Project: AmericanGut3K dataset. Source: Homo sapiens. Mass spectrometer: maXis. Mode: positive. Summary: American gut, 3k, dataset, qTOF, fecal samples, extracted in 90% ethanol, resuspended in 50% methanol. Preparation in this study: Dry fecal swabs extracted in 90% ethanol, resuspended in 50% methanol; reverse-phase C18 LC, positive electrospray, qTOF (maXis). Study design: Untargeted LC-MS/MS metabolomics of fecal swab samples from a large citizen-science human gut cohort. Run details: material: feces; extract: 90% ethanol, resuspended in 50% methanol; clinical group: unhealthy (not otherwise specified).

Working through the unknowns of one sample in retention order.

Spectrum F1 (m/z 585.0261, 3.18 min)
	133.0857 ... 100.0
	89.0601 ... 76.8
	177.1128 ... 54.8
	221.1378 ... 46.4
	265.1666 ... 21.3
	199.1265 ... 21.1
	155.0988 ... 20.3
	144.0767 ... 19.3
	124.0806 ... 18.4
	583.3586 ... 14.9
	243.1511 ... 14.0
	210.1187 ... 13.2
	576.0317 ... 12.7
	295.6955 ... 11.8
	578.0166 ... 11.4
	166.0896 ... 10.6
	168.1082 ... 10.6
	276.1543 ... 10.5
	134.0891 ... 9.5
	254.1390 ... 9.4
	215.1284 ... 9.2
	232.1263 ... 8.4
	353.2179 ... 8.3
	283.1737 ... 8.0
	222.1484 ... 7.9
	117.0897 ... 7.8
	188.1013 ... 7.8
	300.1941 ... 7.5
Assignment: By mass alone: 89.0601 C4H9O2+. Commonly read as 89.0601 (polyethylene glycol unit), though other structures fit. No confident formula. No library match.

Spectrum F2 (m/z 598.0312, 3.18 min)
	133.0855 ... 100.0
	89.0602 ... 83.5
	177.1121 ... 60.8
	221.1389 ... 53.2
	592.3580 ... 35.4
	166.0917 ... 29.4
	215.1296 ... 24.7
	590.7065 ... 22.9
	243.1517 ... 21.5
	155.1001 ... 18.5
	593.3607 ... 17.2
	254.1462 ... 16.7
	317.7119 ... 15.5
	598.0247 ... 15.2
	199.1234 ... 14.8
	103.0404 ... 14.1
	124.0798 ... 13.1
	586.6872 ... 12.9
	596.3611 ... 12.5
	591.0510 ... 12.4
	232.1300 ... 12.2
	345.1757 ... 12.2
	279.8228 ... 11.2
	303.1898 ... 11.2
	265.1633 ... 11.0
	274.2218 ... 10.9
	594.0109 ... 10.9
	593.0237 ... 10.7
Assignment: By mass alone: 89.0602 C4H9O2+. Commonly read as 89.0602 (polyethylene glycol unit), though other structures fit. No confident formula. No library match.

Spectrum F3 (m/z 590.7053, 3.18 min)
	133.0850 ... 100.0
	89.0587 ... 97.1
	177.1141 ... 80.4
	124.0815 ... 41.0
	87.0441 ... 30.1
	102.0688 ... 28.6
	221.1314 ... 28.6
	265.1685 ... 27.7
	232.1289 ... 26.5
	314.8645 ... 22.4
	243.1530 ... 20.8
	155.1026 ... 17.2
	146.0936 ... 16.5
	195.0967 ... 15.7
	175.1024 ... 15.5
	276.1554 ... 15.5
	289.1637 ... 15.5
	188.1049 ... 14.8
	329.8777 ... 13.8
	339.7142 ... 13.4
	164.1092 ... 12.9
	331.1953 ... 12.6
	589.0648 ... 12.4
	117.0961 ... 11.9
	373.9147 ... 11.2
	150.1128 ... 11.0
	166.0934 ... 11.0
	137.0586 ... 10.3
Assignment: By mass alone: 150.1128 C6H16NO3+, 89.0587 C4H9O2+, 87.0441 C4H7O2+. Commonly read as 89.0587 (polyethylene glycol unit), though other structures fit. No confident formula. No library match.
